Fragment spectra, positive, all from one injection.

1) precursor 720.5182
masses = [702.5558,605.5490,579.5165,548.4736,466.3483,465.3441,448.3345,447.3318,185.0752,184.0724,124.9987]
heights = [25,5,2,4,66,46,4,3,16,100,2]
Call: Tentatively the lipid PS O-32:1 (C38H74NO9P, [M+H]+). Retention time: 4.8 min.

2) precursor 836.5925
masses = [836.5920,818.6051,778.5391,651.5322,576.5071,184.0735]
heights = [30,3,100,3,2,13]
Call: Ion formula probably C44H84NO13+. What was isolated is the M+2 isotope of that ion. Retention time: 5.3 min.

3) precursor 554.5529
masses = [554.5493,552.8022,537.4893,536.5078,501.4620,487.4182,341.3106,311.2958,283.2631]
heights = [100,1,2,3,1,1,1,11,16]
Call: Formula candidates: C35H72NO3+, score 0.65. If right, neutral C35H71NO3, [M+H]+. If C35H72NO3+: fragments: 311.2958 C20H39O2+, 283.2631 C18H35O2+. Retention time: 5.3 min.

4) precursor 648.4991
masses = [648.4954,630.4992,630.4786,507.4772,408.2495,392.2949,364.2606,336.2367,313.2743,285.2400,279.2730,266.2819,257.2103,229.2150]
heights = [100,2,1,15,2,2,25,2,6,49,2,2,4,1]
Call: Composition C35H71NO7P+; not identified further. Retention time: 6.4 min.

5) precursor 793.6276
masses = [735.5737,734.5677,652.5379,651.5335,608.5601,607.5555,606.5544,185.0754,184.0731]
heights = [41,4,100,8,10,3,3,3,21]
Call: Ion formula probably C46H86N2O6P+. A better scan would help confirm this. Retention time: 6.4 min.

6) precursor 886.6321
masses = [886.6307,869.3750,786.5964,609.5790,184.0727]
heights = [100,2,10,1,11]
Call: Ion formula probably C52H89NO8P+. Retention time: 6.7 min.
Peaks: 184.0727 C5H15NO4P+; 609.5790 C39H77O4+; 886.6307 C52H89NO8P+ precursor

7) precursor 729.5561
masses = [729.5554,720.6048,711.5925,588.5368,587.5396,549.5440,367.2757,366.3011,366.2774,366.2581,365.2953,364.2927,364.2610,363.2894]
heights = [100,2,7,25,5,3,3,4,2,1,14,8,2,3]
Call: Ion formula probably C40H78N2O7P+. Retention time: 6.8 min.
Peaks: 363.2894 C23H39O3+; 364.2610 C18H39NO4P+; 588.5368 C38H70NO3+; 729.5554 C40H78N2O7P+ precursor

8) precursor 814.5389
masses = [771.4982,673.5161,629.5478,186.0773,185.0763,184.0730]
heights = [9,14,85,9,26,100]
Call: Ion formula probably C45H78NNaO8P+. Likely class: Glycerophospholipids. Retention time: 6.9 min.
Peaks: 673.5161 C43H70NaO4+; 771.4982 C43H73NaO8P+ loss of C2H5N

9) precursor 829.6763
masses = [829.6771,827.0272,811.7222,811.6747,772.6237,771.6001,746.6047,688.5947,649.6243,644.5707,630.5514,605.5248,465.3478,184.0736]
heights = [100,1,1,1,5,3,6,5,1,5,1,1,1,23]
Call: Tentatively the lipid SM 42:2;O3 (C47H93N2O7P, [M+H]+). A better scan would help confirm this. Retention time: 7.0 min.
Peaks: 184.0736 C5H15NO4P+; 649.6243 C41H81N2O3+; 746.6047 C42H85NO7P+ loss of C5H9N; 771.6001 C43H84N2O7P+ loss of C4H10; 772.6237 C44H87NO7P+ loss of C3H7N; 829.6771 C47H94N2O7P+ precursor

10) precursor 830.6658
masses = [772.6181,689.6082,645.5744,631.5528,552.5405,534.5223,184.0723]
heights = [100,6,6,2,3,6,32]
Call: Tentatively the lipid PC 39:1 (C47H92NO8P, [M+H]+). Retention time: 7.1 min.
Peaks: 184.0723 C5H15NO4P+; 534.5223 C35H68NO2+; 689.6082 C44H81O5+; 772.6181 C44H87NO7P+ loss of C3H6O

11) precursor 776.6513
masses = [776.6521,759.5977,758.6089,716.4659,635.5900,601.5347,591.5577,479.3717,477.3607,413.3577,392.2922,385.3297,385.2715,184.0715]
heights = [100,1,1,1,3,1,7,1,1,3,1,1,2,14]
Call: Composition C44H91NO7P+; not identified further. Retention time: 8.0 min.

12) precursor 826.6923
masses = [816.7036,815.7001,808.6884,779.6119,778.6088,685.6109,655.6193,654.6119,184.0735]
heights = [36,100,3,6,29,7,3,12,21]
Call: Ion formula probably C49H94NO8+. What was isolated is the M+2 isotope of that ion. Retention time: 8.1 min.

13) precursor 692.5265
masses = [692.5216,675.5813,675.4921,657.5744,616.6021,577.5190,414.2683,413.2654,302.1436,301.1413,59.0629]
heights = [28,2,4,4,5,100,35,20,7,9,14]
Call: Ion formula probably C37H75NO8P+. Likely class: Glycerophospholipids. Retention time: 8.2 min.
Peaks: 301.1413 C11H26O7P+; 413.2654 C19H42O7P+; 692.5216 C37H75NO8P+ precursor

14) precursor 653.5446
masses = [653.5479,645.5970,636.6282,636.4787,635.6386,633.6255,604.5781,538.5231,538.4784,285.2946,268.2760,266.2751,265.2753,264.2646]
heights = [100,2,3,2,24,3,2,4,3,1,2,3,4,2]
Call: Ion formula probably C41H74NaO4+. This ion alone may not settle the call. Retention time: 8.4 min.

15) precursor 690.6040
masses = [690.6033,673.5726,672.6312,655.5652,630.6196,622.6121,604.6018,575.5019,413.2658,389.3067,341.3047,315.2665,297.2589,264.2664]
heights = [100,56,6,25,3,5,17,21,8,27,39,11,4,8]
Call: Composition C43H80NO5+; not identified further. Retention time: 8.4 min.
Peaks: 297.2589 C22H33+; 315.2665 C22H35O+; 341.3047 C21H41O3+; 389.3067 C25H41O3+; 575.5019 C37H67O4+; 604.6018 C40H78NO2+ loss of C3H2O3; 655.5652 C43H75O4+ loss of H2O + NH3; 690.6033 C43H80NO5+ precursor

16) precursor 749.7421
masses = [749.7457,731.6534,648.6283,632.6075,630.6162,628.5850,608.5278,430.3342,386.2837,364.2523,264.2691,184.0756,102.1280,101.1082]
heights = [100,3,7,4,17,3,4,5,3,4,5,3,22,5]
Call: Small ions: 102.1280 C6H16N+, 101.1082 C5H13N2+. Retention time: 8.5 min.

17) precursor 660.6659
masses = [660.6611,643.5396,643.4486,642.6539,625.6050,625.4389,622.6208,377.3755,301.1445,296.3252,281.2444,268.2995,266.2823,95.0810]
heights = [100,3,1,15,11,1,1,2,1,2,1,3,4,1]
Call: Ion formula probably C44H86NO2+. Retention time: 9.0 min.

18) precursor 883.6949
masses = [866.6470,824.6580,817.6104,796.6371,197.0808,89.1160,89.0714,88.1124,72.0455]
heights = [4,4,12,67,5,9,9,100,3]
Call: Ion formula probably C48H97N2NaO8P+. This ion alone may not settle the call. Retention time: 9.5 min.
Peaks: 88.1124 C5H14N+; 89.0714 C3H9N2O+

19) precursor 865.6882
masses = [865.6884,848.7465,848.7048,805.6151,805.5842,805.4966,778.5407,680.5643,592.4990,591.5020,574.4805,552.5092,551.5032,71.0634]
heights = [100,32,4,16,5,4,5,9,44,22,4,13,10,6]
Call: Ion formula probably C53H94NaO7+. This ion alone may not settle the call. Retention time: 9.5 min.

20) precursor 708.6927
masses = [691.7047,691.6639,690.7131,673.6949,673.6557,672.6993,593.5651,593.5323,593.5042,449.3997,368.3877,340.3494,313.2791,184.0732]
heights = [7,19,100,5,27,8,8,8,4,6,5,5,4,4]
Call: Losses from the precursor: NH3 to 691.6639, H2O + NH3 to 673.6557. Retention time: 9.7 min.

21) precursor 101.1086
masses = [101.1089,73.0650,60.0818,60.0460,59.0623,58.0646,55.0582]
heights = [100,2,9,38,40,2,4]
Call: Losses from the precursor: C3H6 to 59.0623. Small ions: 60.0818 C3H10N+. Retention time: 9.9 min.

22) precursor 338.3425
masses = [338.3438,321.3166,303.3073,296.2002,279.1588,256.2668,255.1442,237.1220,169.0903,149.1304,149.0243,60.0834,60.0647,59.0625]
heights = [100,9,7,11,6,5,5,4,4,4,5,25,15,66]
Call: Losses from the precursor: NH3 to 321.3166. Retention time: 9.9 min.

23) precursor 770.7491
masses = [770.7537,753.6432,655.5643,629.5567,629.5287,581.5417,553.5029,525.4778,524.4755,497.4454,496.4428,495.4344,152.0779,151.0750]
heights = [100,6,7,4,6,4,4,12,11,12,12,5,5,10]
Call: Not annotated. Retention time: 10.1 min.

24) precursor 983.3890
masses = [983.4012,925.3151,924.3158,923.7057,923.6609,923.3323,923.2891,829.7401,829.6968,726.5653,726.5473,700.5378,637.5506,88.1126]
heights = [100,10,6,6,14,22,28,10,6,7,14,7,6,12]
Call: Losses from the precursor: C3H9N to 924.3158. Small ions: 88.1126 C5H14N+. Retention time: 10.5 min.

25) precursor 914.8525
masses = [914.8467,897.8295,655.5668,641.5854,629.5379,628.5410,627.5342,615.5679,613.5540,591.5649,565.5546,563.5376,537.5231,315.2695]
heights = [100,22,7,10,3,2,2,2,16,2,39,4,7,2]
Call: Losses from the precursor: NH3 to 897.8295. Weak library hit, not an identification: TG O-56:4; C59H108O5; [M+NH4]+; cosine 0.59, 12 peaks. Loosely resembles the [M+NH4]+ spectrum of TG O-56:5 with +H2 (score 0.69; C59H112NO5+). Retention time: 11.1 min.

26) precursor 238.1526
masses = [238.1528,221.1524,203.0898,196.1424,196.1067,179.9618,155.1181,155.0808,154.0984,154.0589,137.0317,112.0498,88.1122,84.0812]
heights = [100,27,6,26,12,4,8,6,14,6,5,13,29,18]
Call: Losses from the precursor: C2H2O to 196.1424, C3H6 to 196.1067. Small ions: 112.0498 C4H6N3O+, 88.1122 C5H14N+, 84.0812 C5H10N+. Commonly read as 84.0812 (lysine or pipecolate immonium), though other structures fit. Retention time: 12.4 min.

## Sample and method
Organism: Mus musculus
Run details: treatment: BSA (control); material: macrophages; method: QTOF positive mode; genotype: wild type
Study: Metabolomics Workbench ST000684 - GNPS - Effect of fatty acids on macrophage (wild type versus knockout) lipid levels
Tags: Metabolomics Workbench, ST000684, MS analysis
